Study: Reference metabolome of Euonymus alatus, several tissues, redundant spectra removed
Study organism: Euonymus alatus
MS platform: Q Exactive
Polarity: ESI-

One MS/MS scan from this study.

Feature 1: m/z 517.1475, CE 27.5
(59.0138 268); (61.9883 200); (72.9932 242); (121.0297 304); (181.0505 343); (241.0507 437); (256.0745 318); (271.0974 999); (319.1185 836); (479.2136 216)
Ranked ion formulas (unconfirmed): C24H25N2O11- 0.25; C25H29N2O6S2- 0.18. Fragments with one fitting formula: 72.9932 C2HO3-, 59.0138 C2H3O2-.
